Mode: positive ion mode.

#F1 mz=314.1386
(57.0706,30)
(73.0288,168) "C3H5O2+"
(89.0601,42)
(91.0547,247) "C7H7+ benzyl/tropylium"
(148.0865,42)
(149.0231,73) "C8H5O3+"
(163.0976,32)
(184.1120,83) "C13H14N+"
(184.8886,32)
(212.1064,128) "C14H14NO+"
(268.0964,1000) "C16H14NO3+ (C2H6O lost)"
(269.1001,146)
(286.1059,135)
(312.3255,77)
(312.3600,41)
Interpretation: [M+H]+ of C18H19NO4, probably Coumarin 314, CCOC(=O)c1cc2cc3c4c(c2oc1=O)CCCN4CCC3. RT 4.5 min.
Ranked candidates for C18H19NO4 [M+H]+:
0.80 Coumarin 314, CCOC(=O)c1cc2cc3c4c(c2oc1=O)CCCN4CCC3
0.20 other

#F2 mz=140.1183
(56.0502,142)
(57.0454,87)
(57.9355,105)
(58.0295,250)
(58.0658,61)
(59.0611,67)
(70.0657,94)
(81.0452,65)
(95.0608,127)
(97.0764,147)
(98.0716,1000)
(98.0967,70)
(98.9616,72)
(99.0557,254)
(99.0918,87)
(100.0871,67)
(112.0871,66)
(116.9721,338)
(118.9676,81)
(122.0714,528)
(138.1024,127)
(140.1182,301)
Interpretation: Likely formula C7H13N3 ([M+H]+, ion C7H14N3+). RT 4.5 min.

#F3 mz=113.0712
(54.0345,146) "C3H4N+ (C2H5NO lost)"
(56.0503,35)
(68.0502,43) "C4H6N+ (CH3NO lost)"
(69.0706,30)
(70.0657,384) "C4H8N+ (HNCO lost)"
(71.0609,123) "C3H7N2+ (C2H2O lost)"
(72.0813,62)
(79.0548,38)
(83.0609,1000) "C4H7N2+ (CH2O lost)"
(84.0641,68)
(85.0765,82) "C4H9N2+ (CO lost)"
(89.0024,46)
(95.0607,118) "C5H7N2+ (H2O lost)"
(96.0813,77)
(97.0765,47)
(111.0919,338)
(113.0711,89) "C5H9N2O+ precursor"
Interpretation: Likely formula C5H8N2O ([M+H]+, ion C5H9N2O+). RT 4.5 min.
Ranked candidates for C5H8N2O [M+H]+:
0.05 2H-pyrimidin-1-ylmethanol, OCN1C=CC=NC1
0.05 3-(2-oxoethylamino)propanenitrile, N#CCCNCC=O
0.90 other

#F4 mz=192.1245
(56.0502,224) "C3H6N+"
(68.0501,256) "C4H6N+"
(81.0452,229) "C4H5N2+"
(83.0608,299) "C4H7N2+"
(95.0607,263) "C5H7N2+ (C4H7N3 lost)"
(108.0560,230) "C5H6N3+ (C4H8N2 lost)"
(109.0763,539) "C6H9N2+ (C3H5N3 lost)"
(110.0715,775) "C5H8N3+ (C4H6N2 lost)"
(111.0800,262)
(111.0918,299) "C6H11N2+ (C3H3N3 lost)"
(112.0872,431) "C5H10N3+ (C4H4N2 lost)"
(122.0714,231) "C6H8N3+ (C3H6N2 lost)"
(124.0870,256) "C6H10N3+ (C3H4N2 lost)"
(125.0823,250) "C5H9N4+ (C4H5N lost)"
(134.0712,289) "C7H8N3+ (C2H6N2 lost)"
(136.0869,425) "C7H10N3+ (C2H4N2 lost)"
(148.0866,220) "C8H10N3+ (CH4N2 lost)"
(149.0820,783) "C7H9N4+ (C2H5N lost)"
(150.1021,464) "C8H12N3+ (CH2N2 lost)"
(151.0978,616) "C7H11N4+ (C2H3N lost)"
(175.0980,257) "C9H11N4+ (NH3 lost)"
(192.1244,1000) "C9H14N5+ precursor"
Interpretation: Best ion formula, uncertain: C9H14N5+. RT 4.5 min.

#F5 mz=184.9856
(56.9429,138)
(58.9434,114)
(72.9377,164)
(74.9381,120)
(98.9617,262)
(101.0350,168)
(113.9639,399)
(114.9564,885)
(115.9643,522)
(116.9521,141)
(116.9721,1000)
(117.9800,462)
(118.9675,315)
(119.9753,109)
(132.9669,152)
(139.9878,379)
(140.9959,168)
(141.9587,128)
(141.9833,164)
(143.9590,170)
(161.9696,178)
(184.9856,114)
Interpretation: Likely inorganic or metal-containing ion. RT 4.5 min.

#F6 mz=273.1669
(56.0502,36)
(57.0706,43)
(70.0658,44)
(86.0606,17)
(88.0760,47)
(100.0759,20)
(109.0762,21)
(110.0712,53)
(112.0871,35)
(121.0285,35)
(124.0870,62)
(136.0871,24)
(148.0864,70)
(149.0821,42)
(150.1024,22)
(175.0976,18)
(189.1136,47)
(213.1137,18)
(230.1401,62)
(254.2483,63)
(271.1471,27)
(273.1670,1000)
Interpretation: Fragments with one fitting formula: 150.1024 C8H12N3+, 149.0821 C7H9N4+, 136.0871 C7H10N3+, 124.0870 C6H10N3+, 112.0871 C5H10N3+, 110.0712 C5H8N3+, 109.0762 C6H9N2+, 100.0759 C5H10NO+. RT 4.5 min.

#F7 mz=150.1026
(67.0298,399) "C3H3N2+ (C5H9N lost)"
(68.0501,244) "C4H6N+ (C4H6N2 lost)"
(69.0454,155) "C3H5N2+ (C5H7N lost)"
(70.0656,56) "C4H8N+ (C4H4N2 lost)"
(81.0452,113) "C4H5N2+ (C4H7N lost)"
(82.0657,100) "C5H8N+ (C3H4N2 lost)"
(83.0609,188) "C4H7N2+ (C4H5N lost)"
(95.0606,85) "C5H7N2+ (C3H5N lost)"
(107.0606,164) "C6H7N2+ (C2H5N lost)"
(108.0562,129) "C5H6N3+ (C3H6 lost)"
(108.0688,149) "C6H8N2+•"
(109.0764,262) "C6H9N2+ (C2H3N lost)"
(110.0716,574) "C5H8N3+ (C3H4 lost)"
(110.0840,234)
(111.0794,1000)
(122.0714,347) "C6H8N3+ (C2H4 lost)"
(122.0964,56)
(123.0918,67) "C7H11N2+ (HCN lost)"
(124.0871,162) "C6H10N3+ (C2H2 lost)"
(134.0715,154) "C7H8N3+ (CH4 lost)"
(148.0868,122)
(150.1025,564) "C8H12N3+ precursor"
Interpretation: Likely formula C8H11N3 ([M+H]+, ion C8H12N3+). RT 4.5 min.

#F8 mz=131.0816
(55.0550,188) "C4H7+ (CH4N2O2 lost)"
(56.0502,116) "C3H6N+ (C2H5NO2 lost)"
(57.0707,523) "C4H9+ (CH2N2O2 lost)"
(58.0657,124) "C3H8N+ (C2H3NO2 lost)"
(59.0611,536) "C2H7N2+ (C3H4O2 lost)"
(60.0451,206) "C2H6NO+ (C3H5NO lost)"
(70.0658,310) "C4H8N+ (CH3NO2 lost)"
(72.0814,1000) "C4H10N+ (CHNO2 lost)"
(74.0970,454)
(84.0448,389) "C4H6NO+ (CH5NO lost)"
(84.0813,305)
(85.0765,200) "C4H9N2+ (CH2O2 lost)"
(86.0605,143) "C4H8NO+ (CH3NO lost)"
(86.0970,253)
(87.0920,140) "C4H11N2+ (CO2 lost)"
(88.0761,196) "C4H10NO+ (HNCO lost)"
(95.0607,180) "C5H7N2+ (2 H2O lost)"
(105.0449,118)
(112.0759,65)
(112.0882,71)
(112.0953,312)
(113.0710,130) "C5H9N2O+ (H2O lost)"
Interpretation: Likely formula C5H10N2O2 ([M+H]+, ion C5H11N2O2+). RT 4.5 min.

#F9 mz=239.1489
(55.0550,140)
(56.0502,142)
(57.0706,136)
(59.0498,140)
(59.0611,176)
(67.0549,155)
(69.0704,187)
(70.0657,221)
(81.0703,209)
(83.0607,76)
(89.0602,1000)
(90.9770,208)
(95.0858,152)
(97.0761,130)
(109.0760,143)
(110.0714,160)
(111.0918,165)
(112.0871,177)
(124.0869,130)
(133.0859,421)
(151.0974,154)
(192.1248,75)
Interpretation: Fragments with one fitting formula: 133.0859 C6H13O3+, 124.0869 C6H10N3+, 112.0871 C5H10N3+, 111.0918 C6H11N2+, 110.0714 C5H8N3+, 109.0760 C6H9N2+, 97.0761 C5H9N2+, 89.0602 C4H9O2+, 83.0607 C4H7N2+, 70.0657 C4H8N+. RT 4.5 min.

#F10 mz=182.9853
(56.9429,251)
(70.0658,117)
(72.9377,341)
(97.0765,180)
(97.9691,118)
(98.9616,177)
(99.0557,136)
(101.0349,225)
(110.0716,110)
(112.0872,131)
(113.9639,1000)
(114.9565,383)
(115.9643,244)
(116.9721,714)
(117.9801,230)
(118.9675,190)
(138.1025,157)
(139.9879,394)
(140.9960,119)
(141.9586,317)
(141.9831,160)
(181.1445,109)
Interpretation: Unassigned. RT 4.5 min.

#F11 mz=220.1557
(56.0503,443) "C3H6N+"
(68.0501,357) "C4H6N+"
(70.0658,515) "C4H8N+"
(82.9454,486)
(83.0610,421) "C4H7N2+"
(85.0764,390) "C4H9N2+"
(95.0607,635) "C5H7N2+"
(97.0764,492) "C5H9N2+"
(109.0763,699) "C6H9N2+"
(110.0717,937) "C5H8N3+"
(111.0918,577) "C6H11N2+"
(112.0871,966) "C5H10N3+"
(122.0715,431) "C6H8N3+ (C5H10N2 lost)"
(124.0871,380) "C6H10N3+ (C5H8N2 lost)"
(136.0869,1000) "C7H10N3+ (C4H8N2 lost)"
(137.0821,854) "C6H9N4+ (C5H9N lost)"
(138.1024,495) "C7H12N3+ (C4H6N2 lost)"
(161.0824,473) "C8H9N4+ (C3H9N lost)"
(177.1134,593)
(178.1082,728) "C8H12N5+ (C3H6 lost)"
(179.0927,622)
(220.1545,636) "C11H18N5+ precursor"
Interpretation: Best ion formula, uncertain: C11H18N5+. RT 4.5 min.

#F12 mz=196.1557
(59.0611,318) "C2H7N2+"
(70.0658,496) "C4H8N+"
(83.0608,288) "C4H7N2+"
(85.0765,338) "C4H9N2+"
(89.0601,434)
(91.0546,1000)
(95.0607,291) "C5H7N2+"
(97.0764,412) "C5H9N2+ (C4H9N3 lost)"
(109.0762,338) "C6H9N2+ (C3H9N3 lost)"
(110.0715,673) "C5H8N3+ (C4H10N2 lost)"
(111.0919,621) "C6H11N2+ (C3H7N3 lost)"
(112.0872,805) "C5H10N3+ (C4H8N2 lost)"
(113.0823,360) "C4H9N4+ (C5H9N lost)"
(136.0868,498) "C7H10N3+ (C2H8N2 lost)"
(137.0821,311) "C6H9N4+ (C3H9N lost)"
(138.0661,410)
(138.1024,384) "C7H12N3+ (C2H6N2 lost)"
(151.0974,453) "C7H11N4+ (C2H7N lost)"
(153.1129,348) "C7H13N4+ (C2H5N lost)"
(194.1175,293)
(194.1400,387)
(196.1556,289) "C9H18N5+ precursor"
Interpretation: Best ion formula, uncertain: C9H18N5+. This scan alone may not settle the call. RT 4.6 min.

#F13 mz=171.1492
(55.0550,152) "C4H7+"
(56.0503,58) "C3H6N+"
(59.0611,160) "C2H7N2+"
(70.0657,69) "C4H8N+"
(72.0450,759) "C3H6NO+ (C6H13N lost)"
(72.0815,63) "C4H10N+ (C5H9NO lost)"
(83.0609,66) "C4H7N2+ (C5H12O lost)"
(83.0860,189) "C6H11+ (C3H8N2O lost)"
(84.0450,49) "C4H6NO+ (C5H13N lost)"
(85.0764,56) "C4H9N2+ (C5H10O lost)"
(89.0714,823) "C3H9N2O+ (C6H10 lost)"
(92.0499,383) "C6H6N+ (C3H13NO lost)"
(93.0577,530) "C6H7N+•"
(98.0717,145)
(111.0918,124) "C6H11N2+ (C3H8O lost)"
(112.0871,40)
(113.1074,58) "C6H13N2+ (C3H6O lost)"
(124.0869,214)
(125.0710,51)
(126.1024,50)
(128.9510,46)
(171.1491,1000)
Interpretation: Likely formula C9H18N2O ([M+H]+, ion C9H19N2O+). RT 4.6 min.
Ranked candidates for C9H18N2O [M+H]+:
0.35 3-Cyclohexyl-1,1-dimethylurea, CN(C)C(=O)NC1CCCCC1
0.65 other

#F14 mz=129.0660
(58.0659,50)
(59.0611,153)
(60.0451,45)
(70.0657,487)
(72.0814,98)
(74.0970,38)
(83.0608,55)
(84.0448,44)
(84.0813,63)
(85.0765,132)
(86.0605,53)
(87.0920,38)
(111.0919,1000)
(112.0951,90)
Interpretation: Best ion formula, uncertain: C5H9N2O2+. Much of the strong signal is not assigned to this ion. RT 4.6 min.

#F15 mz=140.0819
(56.0502,173) "C3H6N+ (C3H4N2O lost)"
(57.0455,126) "C2H5N2+ (C4H5NO lost)"
(57.9356,78)
(58.0295,243) "C2H4NO+ (C4H6N2 lost)"
(59.0611,79) "C2H7N2+ (C4H3NO lost)"
(70.0657,90) "C4H8N+ (C2H2N2O lost)"
(71.0609,69) "C3H7N2+ (C3H3NO lost)"
(72.0814,62) "C4H10N+ (C2N2O lost)"
(81.0454,63) "C4H5N2+ (C2H5NO lost)"
(83.0608,63) "C4H7N2+ (C2H3NO lost)"
(95.0608,154) "C5H7N2+ (CH3NO lost)"
(97.0765,138) "C5H9N2+ (HNCO lost)"
(98.0716,1000) "C4H8N3+ (C2H2O lost)"
(99.0557,245) "C4H7N2O+ (C2H3N lost)"
(99.0921,78)
(111.0919,65)
(112.0872,75) "C5H10N3+ (CO lost)"
(116.9721,293)
(122.0714,495) "C6H8N3+ (H2O lost)"
(123.0914,65)
(138.1025,199)
(140.0817,500) "C6H10N3O+ precursor"
Interpretation: Likely formula C6H9N3O ([M+H]+, ion C6H10N3O+). RT 4.6 min.

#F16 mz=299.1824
(57.0706,128) "C4H9+"
(67.0548,105) "C5H7+"
(69.0705,61) "C5H9+"
(70.1006,145)
(80.9483,64)
(81.0704,119) "C6H9+"
(83.0859,53) "C6H11+"
(87.0444,165) "C4H7O2+"
(89.0601,389) "C4H9O2+"
(95.0604,55)
(95.0859,156) "C7H11+"
(109.1014,52) "C8H13+"
(121.1007,45) "C9H13+"
(122.0716,50)
(133.0858,125) "C6H13O3+"
(135.1164,51) "C10H15+"
(175.0973,61) "C8H15O4+"
(177.1116,45) "C8H17O4+"
(184.8887,162)
(256.2632,48)
(283.1748,316)
(299.1830,1000) "C14H28NaO5+ precursor"
Interpretation: Best ion formula, uncertain: C14H28NaO5+. RT 4.6 min.
Ranked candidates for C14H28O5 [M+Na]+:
0.19 2,3,14-trihydroxytetradecanoic acid, O=C(O)C(O)C(O)CCCCCCCCCCCO
0.81 other

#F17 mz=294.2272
(57.0706,261) "C4H9+"
(58.0658,260)
(59.0499,905) "C3H7O+"
(67.0548,82) "C5H7+"
(69.0705,68) "C5H9+"
(70.0658,74)
(70.9190,79)
(80.9484,94)
(81.0704,152) "C6H9+"
(87.0445,218) "C4H7O2+"
(90.9771,1000)
(91.0546,64) "C7H7+"
(95.0859,161) "C7H11+"
(97.0763,69)
(101.0600,359) "C5H9O2+"
(110.0717,88)
(115.1120,147) "C7H15O+"
(115.9642,200)
(133.1006,64) "C10H13+"
(158.9640,332)
(172.0874,101)
(184.8881,83)
Interpretation: Best ion formula, uncertain: C14H32NO5+. RT 4.6 min.

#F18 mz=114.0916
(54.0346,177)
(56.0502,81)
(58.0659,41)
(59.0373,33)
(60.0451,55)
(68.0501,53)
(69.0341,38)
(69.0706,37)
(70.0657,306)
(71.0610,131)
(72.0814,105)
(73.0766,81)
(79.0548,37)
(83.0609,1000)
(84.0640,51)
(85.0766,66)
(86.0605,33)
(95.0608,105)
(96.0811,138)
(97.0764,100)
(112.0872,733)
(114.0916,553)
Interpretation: Likely formula C6H11NO ([M+H]+, ion C6H12NO+). Much of the strong signal is not assigned to this ion. RT 4.6 min.

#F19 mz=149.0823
(66.0344,92) "C4H4N+ (C3H5N3 lost)"
(67.0297,550) "C3H3N2+ (C4H6N2 lost)"
(68.0501,187) "C4H6N+ (C3H3N3 lost)"
(69.0453,57) "C3H5N2+ (C4H4N2 lost)"
(80.0501,55) "C5H6N+ (C2H3N3 lost)"
(81.0452,108) "C4H5N2+ (C3H4N2 lost)"
(82.0656,53) "C5H8N+ (C2HN3 lost)"
(83.0609,76) "C4H7N2+ (C3H2N2 lost)"
(106.0404,66) "C5H4N3+ (C2H5N lost)"
(107.0607,382) "C6H7N2+ (CH2N2 lost)"
(108.0564,121) "C5H6N3+ (C2H3N lost)"
(108.0686,220) "C6H8N2+•"
(109.0764,212) "C6H9N2+ (CN2 lost)"
(110.0717,211) "C5H8N3+ (C2HN lost)"
(110.0841,211)
(111.0793,447)
(122.0714,385) "C6H8N3+ (HCN lost)"
(123.0921,56)
(124.0872,76)
(134.0710,57)
(140.0817,46)
(149.0820,1000) "C7H9N4+ precursor"
Interpretation: Likely formula C7H8N4 ([M+H]+, ion C7H9N4+). RT 4.6 min.

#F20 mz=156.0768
(56.0502,194) "C3H6N+"
(58.0658,205) "C3H8N+ (C3H2N2O2 lost)"
(69.0453,496) "C3H5N2+ (C3H5NO2 lost)"
(70.0657,475) "C4H8N+ (C2H2N2O2 lost)"
(72.0450,187) "C3H6NO+ (C3H4N2O lost)"
(72.0814,544) "C4H10N+ (C2N2O2 lost)"
(83.0609,199) "C4H7N2+ (C2H3NO2 lost)"
(85.0765,228) "C4H9N2+ (C2HNO2 lost)"
(95.0608,184) "C5H7N2+ (CH3NO2 lost)"
(97.0764,426) "C5H9N2+ (CHNO2 lost)"
(98.0479,268)
(98.0718,222) "C4H8N3+ (C2H2O2 lost)"
(109.0762,194)
(110.0715,1000) "C5H8N3+ (CH2O2 lost)"
(111.0919,470)
(112.0873,615) "C5H10N3+ (CO2 lost)"
(113.1075,217)
(114.1028,761)
(138.1025,236)
(139.0740,212) "C6H9N3O+•"
(154.0973,210)
(156.0770,242) "C6H10N3O2+ precursor"
Interpretation: Tentatively histidine, NC(Cc1c[nH]cn1)C(=O)O (C6H9N3O2, [M+H]+). RT 4.6 min.
Ranked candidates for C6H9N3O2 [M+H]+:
0.65 histidine, NC(Cc1c[nH]cn1)C(=O)O
0.35 other

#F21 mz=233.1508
(56.0502,433) "C3H6N+"
(70.0657,361) "C4H8N+"
(81.0452,326) "C4H5N2+"
(95.0608,459) "C5H7N2+"
(97.0764,458) "C5H9N2+"
(109.0763,652) "C6H9N2+"
(110.0716,676) "C5H8N3+"
(111.0920,356) "C6H11N2+"
(112.0872,554) "C5H10N3+"
(122.0715,447) "C6H8N3+"
(124.0872,776) "C6H10N3+"
(134.0711,373) "C7H8N3+ (C4H9N3 lost)"
(136.0871,359) "C7H10N3+ (C4H7N3 lost)"
(148.0869,373) "C8H10N3+ (C3H7N3 lost)"
(149.0815,525) "C7H9N4+ (C4H8N2 lost)"
(150.1021,396) "C8H12N3+ (C3H5N3 lost)"
(151.0976,493) "C7H11N4+ (C4H6N2 lost)"
(174.1277,388)
(175.0976,374) "C9H11N4+ (C2H6N2 lost)"
(190.1084,450) "C9H12N5+ (C2H5N lost)"
(231.1386,517)
(233.1522,1000) "C11H17N6+ precursor"
Interpretation: Best ion formula, uncertain: C11H17N6+. This ion alone may not settle the call. RT 4.6 min.

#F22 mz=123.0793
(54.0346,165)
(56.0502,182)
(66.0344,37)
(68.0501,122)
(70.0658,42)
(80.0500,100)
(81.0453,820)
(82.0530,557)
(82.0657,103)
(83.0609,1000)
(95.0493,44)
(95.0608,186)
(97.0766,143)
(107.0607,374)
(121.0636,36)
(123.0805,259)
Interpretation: Fragments with one fitting formula: 107.0607 C6H7N2+, 95.0608 C5H7N2+, 83.0609 C4H7N2+, 82.0657 C5H8N+, 81.0453 C4H5N2+, 80.0500 C5H6N+. RT 4.6 min.

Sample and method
Species: Mus musculus
Acquired on: Q Exactive
This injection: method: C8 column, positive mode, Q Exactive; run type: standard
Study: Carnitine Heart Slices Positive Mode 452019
